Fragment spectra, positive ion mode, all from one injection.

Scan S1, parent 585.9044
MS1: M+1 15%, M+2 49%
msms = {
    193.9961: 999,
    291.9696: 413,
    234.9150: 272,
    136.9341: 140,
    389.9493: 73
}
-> Likely inorganic or metal-containing ion. Estimated probability 0.80. Elutes at 4.9 min.

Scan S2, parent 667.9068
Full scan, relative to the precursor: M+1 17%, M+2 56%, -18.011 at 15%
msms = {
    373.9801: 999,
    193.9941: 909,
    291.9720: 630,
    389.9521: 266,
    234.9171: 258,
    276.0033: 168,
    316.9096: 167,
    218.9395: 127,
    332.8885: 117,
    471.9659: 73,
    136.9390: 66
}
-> Likely inorganic or metal-containing ion. Estimated probability 0.80. Elutes at 4.9 min.

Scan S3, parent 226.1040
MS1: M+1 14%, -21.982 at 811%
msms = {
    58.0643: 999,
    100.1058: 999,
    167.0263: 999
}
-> The ion is C9H17NNaO4+. This ion alone may not settle the call. Elutes at 5.0 min.

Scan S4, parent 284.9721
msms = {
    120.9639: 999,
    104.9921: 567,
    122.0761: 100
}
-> Likely salt cluster ion: C6H9O6Na3K+. A better scan would help confirm this. Estimated probability 0.94. Elutes at 5.0 min.

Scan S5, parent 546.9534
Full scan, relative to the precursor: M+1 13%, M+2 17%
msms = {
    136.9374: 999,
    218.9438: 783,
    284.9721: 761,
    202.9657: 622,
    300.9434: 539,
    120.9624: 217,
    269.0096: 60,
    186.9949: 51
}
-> Likely inorganic or metal-containing ion. Estimated probability 0.80. Elutes at 5.0 min.

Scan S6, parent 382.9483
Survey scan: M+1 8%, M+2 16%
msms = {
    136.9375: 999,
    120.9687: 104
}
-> Likely inorganic or metal-containing ion. Estimated probability 0.80. Elutes at 5.0 min.

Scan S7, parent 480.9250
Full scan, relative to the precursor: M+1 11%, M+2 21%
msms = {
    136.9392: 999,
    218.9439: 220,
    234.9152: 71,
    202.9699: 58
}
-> Likely inorganic or metal-containing ion. Estimated probability 0.80. Elutes at 5.0 min.

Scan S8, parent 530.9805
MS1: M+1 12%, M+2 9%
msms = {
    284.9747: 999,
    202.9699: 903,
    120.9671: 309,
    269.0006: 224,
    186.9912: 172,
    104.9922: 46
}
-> Likely inorganic or metal-containing ion. Estimated probability 0.80. Elutes at 5.0 min.

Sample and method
Organism or sample type: Homo sapiens
MS platform: ABI Sciex 6600 TripleTOF
Strain: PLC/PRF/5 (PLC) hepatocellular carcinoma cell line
Material: Cultured cells
Genotype: wild type
Sample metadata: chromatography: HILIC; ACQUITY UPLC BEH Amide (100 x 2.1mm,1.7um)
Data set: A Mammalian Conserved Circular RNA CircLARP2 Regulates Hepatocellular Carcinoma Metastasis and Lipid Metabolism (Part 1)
